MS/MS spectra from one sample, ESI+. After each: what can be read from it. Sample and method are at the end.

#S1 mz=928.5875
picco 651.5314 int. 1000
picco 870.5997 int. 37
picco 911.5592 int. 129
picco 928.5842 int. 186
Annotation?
A weak lead: PI 40:6, C49H83O13P, [M+NH4]+. A better scan would help confirm this. (p = 0.52). Eluted at 348 s.
Assigned peaks: 911.5592 C49H84O13P+; 928.5842 C49H87NO13P+ precursor

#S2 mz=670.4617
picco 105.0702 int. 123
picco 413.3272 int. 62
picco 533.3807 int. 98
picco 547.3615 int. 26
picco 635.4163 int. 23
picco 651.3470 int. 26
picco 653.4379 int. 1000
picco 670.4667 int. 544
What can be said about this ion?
[M+NH4]+ of C40H60O7; a weak lead is CCCCCCCCCCCCCCCCCC(=O)OCC(O)C1OC(c2ccc(C)cc2)OC2COC(c3ccc(C)cc3)OC21 or something close to it. (p = 0.59). Eluted at 350 s.
Assigned peaks: 105.0702 C8H9+; 413.3272 C24H45O5+; 533.3807 C32H53O6+; 653.4379 C40H61O7+; 670.4667 C40H64NO7+ precursor
Chance of each structure for C40H60O7 [M+NH4]+: CCCCCCCCCCCCCCCCCC(=O)OCC(O)C1OC(c2ccc(C)cc2)OC2COC(c3ccc(C)cc3)OC21, p=59%; something else, p=41%

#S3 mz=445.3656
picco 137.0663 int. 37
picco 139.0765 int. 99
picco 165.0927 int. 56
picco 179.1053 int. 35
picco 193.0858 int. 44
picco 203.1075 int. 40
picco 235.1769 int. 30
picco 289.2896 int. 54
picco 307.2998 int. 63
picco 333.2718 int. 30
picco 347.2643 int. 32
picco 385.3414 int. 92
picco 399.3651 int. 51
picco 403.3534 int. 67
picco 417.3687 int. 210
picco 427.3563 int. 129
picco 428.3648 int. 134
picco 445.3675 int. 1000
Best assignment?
Ion formula probably C29H49O3+. (p = 0.83). Eluted at 364 s.
Assigned peaks: 139.0765 C8H11O2+; 179.1053 C11H15O2+; 193.0858 C11H13O3+; 203.1075 C13H15O2+; 289.2896 C21H37+; 307.2998 C21H39O+; 399.3651 C28H47O+; 427.3563 C29H47O2+; 428.3648 C29H48O2+•; 445.3675 C29H49O3+ precursor
Chance of each structure for C29H48O3 [M+H]+: CC(=CCC1=C(C)C(=O)C2(C)OC2(C)C1=O)CCCC(C)CCCC(C)CCCC(C)C, p=6%; Cc1c(C)c2c(c(C)c1O)CC(=O)C(C)(CCCC(C)CCCC(C)CCCC(C)C)O2, p=4%; something else, p=90%

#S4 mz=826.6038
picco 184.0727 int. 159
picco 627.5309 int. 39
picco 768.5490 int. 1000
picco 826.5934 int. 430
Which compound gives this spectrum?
Ion formula probably C45H85N3O8P+. This ion alone may not settle the call. (p = 0.54). Eluted at 365 s.
Assigned peaks: 768.5490 C43H79NO8P+

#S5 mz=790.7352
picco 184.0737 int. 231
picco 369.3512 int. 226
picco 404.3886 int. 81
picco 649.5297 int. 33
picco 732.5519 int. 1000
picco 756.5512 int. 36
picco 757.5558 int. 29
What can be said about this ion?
Ion formula probably C54H96NO2+. Much of the strong signal is not assigned to this ion. Eluted at 371 s.

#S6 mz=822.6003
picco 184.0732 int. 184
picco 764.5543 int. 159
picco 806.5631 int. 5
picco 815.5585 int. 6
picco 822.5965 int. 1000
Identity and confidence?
Ion formula probably C47H85NO8P+. Eluted at 376 s.
Assigned peaks: 184.0732 C5H15NO4P+; 764.5543 C44H79NO7P+; 822.5965 C47H85NO8P+ precursor

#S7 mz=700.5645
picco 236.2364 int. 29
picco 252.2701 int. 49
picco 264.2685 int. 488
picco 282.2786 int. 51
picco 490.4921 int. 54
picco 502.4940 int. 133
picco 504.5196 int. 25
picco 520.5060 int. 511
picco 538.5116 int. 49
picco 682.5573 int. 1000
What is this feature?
A weak lead: HexCer 34:1;O2, C40H77NO8, [M+H]+. (p = 0.54). Eluted at 377 s.
Assigned peaks: 252.2701 C17H34N+; 264.2685 C18H34N+; 282.2786 C18H36NO+; 520.5060 C34H66NO2+; 682.5573 C40H76NO7+

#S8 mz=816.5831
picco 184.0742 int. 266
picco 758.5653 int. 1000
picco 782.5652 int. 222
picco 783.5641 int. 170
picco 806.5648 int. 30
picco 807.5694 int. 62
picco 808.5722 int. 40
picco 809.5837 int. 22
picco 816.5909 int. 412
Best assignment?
A weak lead: PC O-40:8, C48H82NO7P, [M+H]+. A better scan would help confirm this. (p = 0.66). Eluted at 378 s.
Assigned peaks: 184.0742 C5H15NO4P+; 758.5653 C46H79O6P+•; 782.5652 C48H79O6P+•; 816.5909 C48H83NO7P+ precursor

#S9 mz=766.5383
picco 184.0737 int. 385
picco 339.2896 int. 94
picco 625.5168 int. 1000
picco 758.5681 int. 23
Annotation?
Composition C43H77NO8P+; not identified further. Eluted at 395 s.

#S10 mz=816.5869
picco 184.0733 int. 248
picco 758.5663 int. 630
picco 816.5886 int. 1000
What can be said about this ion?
Probably PC O-40:8, C48H82NO7P, as [M+H]+. (p = 0.73). Eluted at 401 s.
Assigned peaks: 184.0733 C5H15NO4P+; 758.5663 C46H79O6P+•; 816.5886 C48H83NO7P+ precursor

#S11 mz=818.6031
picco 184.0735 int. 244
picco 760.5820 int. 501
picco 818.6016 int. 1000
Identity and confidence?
C48H85NO7P+; most likely C48H84NO7P as [M+H]+. No structure assigned. (p = 0.80). Eluted at 406 s.
Assigned peaks: 184.0735 C5H15NO4P+; 760.5820 C46H81O6P+•; 818.6016 C48H85NO7P+ precursor

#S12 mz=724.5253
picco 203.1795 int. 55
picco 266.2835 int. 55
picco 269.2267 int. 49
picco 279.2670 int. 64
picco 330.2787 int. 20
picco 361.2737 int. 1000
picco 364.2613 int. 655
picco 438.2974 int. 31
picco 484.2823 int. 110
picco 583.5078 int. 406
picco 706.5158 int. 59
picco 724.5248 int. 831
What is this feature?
A weak lead: PE O-36:5, C41H74NO7P, [M+H]+. (p = 0.59). Eluted at 407 s.
Assigned peaks: 203.1795 C15H23+; 266.2835 C18H36N+; 269.2267 C20H29+; 279.2670 C19H35O+; 361.2737 C23H37O3+; 484.2823 C25H43NO6P+; 583.5078 C39H67O3+; 706.5158 C41H73NO6P+; 724.5248 C41H75NO7P+ precursor

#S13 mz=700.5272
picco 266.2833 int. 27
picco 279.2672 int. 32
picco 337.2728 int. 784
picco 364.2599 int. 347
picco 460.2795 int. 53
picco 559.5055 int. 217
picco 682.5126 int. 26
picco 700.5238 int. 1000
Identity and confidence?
A weak lead: PE O-34:3, C39H74NO7P, [M+H]+. (p = 0.58). Eluted at 410 s.
Assigned peaks: 279.2672 C19H35O+; 337.2728 C21H37O3+; 364.2599 C18H39NO4P+; 460.2795 C23H43NO6P+; 559.5055 C37H67O3+; 700.5238 C39H75NO7P+ precursor

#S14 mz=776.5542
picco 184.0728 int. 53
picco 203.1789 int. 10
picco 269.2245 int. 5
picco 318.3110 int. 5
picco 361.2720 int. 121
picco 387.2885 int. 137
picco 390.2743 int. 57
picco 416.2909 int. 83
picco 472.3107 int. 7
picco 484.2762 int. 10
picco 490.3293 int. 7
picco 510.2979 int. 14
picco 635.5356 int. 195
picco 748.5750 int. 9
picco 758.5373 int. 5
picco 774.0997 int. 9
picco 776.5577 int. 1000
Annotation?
Composition C45H79NO7P+; not identified further. Class: Glycerophospholipids. (p = 0.99). Eluted at 418 s.
Assigned peaks: 184.0728 C5H15NO4P+; 203.1789 C15H23+; 361.2720 C23H37O3+; 387.2885 C25H39O3+; 390.2743 C20H41NO4P+; 416.2909 C22H43NO4P+; 510.2979 C27H45NO6P+; 776.5577 C45H79NO7P+ precursor

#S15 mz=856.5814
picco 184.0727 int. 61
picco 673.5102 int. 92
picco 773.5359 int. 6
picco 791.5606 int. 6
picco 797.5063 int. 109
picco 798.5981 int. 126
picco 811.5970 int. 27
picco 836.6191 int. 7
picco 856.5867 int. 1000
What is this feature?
Composition C48H84NNaO8P+; not identified further. (p = 0.91). Eluted at 419 s.
Assigned peaks: 797.5063 C45H75NaO8P+; 856.5867 C48H84NNaO8P+ precursor

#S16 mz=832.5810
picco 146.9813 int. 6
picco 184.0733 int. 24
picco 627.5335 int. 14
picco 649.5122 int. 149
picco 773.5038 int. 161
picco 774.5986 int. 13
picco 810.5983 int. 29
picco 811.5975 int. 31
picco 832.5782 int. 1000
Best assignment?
C46H84NNaO8P+; most likely C46H84NO8P as [M+Na]+. No structure assigned. Class: Glycerophospholipids. (p = 0.79). Eluted at 421 s.
Assigned peaks: 773.5038 C43H75NaO8P+; 832.5782 C46H84NNaO8P+ precursor

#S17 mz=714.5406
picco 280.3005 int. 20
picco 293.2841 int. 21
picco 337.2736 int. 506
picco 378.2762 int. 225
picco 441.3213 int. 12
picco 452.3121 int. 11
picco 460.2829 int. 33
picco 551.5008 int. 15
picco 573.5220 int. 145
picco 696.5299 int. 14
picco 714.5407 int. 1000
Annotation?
Ion formula probably C40H77NO7P+. Eluted at 428 s.
Assigned peaks: 293.2841 C20H37O+; 337.2736 C21H37O3+; 460.2829 C23H43NO6P+; 573.5220 C38H69O3+; 714.5407 C40H77NO7P+ precursor

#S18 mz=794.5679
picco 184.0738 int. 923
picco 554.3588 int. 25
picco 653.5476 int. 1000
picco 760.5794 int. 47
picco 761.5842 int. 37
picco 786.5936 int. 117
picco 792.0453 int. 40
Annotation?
Ion formula probably C45H81NO8P+. Eluted at 429 s.

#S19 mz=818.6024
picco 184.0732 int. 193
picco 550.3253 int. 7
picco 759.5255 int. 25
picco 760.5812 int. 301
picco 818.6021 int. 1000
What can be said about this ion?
Probably PC O-40:7, C48H84NO7P, as [M+H]+. (p = 0.83). Eluted at 434 s.
Assigned peaks: 184.0732 C5H15NO4P+; 760.5812 C46H81O6P+•; 818.6021 C48H85NO7P+ precursor

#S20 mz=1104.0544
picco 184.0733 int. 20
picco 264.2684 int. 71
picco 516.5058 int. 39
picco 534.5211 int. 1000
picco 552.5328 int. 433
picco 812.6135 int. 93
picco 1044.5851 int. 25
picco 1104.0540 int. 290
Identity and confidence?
Ion formula probably C70H139N2O6+. Much of the strong signal is not assigned to this ion. Eluted at 437 s.

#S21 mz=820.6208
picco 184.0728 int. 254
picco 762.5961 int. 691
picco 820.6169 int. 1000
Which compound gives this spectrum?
C48H87NO7P+; most likely C48H86NO7P as [M+H]+. No structure assigned. Class: Glycerophospholipids. (p = 0.83). Eluted at 442 s.
Assigned peaks: 184.0728 C5H15NO4P+; 762.5961 C46H83O6P+•; 820.6169 C48H87NO7P+ precursor

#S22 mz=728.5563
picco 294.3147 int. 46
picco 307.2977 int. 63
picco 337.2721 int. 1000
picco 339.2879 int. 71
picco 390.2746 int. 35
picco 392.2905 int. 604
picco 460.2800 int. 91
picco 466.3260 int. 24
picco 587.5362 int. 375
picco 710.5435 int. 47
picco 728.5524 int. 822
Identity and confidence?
A weak lead: PE O-36:3, C41H78NO7P, [M+H]+. (p = 0.52). Eluted at 444 s.
Assigned peaks: 294.3147 C20H40N+; 307.2977 C21H39O+; 337.2721 C21H37O3+; 339.2879 C21H39O3+; 392.2905 C20H43NO4P+; 460.2800 C23H43NO6P+; 587.5362 C39H71O3+; 710.5435 C41H77NO6P+; 728.5524 C41H79NO7P+ precursor

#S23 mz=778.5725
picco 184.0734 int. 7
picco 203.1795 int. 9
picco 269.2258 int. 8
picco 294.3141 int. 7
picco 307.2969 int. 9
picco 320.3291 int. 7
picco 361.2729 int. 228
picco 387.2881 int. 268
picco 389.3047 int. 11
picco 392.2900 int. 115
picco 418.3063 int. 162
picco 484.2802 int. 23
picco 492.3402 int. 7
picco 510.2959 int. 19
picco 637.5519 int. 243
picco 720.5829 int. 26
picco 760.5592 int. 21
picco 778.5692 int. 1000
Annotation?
A weak lead: PE O-40:6, C45H80NO7P, [M+H]+. (p = 0.55). Eluted at 446 s.
Assigned peaks: 361.2729 C23H37O3+; 387.2881 C25H39O3+; 389.3047 C25H41O3+; 392.2900 C20H43NO4P+; 418.3063 C22H45NO4P+; 484.2802 C25H43NO6P+; 510.2959 C27H45NO6P+; 760.5592 C45H79NO6P+; 778.5692 C45H81NO7P+ precursor

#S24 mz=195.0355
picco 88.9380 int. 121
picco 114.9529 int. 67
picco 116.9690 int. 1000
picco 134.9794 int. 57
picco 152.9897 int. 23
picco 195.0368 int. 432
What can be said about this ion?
Likely inorganic or metal-containing ion. (p = 0.80). Eluted at 454 s.

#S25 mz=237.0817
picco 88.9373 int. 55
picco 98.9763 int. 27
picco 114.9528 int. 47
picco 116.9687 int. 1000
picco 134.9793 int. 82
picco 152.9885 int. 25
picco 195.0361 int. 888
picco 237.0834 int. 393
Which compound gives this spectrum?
Reads as calcium adduct ion (CaC8H21O3S+). (p = 0.93). Eluted at 458 s.

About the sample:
Species: Homo sapiens
Material: fasted plasma
Clinical group: healthy control
Method: positive mode QTOF
Project: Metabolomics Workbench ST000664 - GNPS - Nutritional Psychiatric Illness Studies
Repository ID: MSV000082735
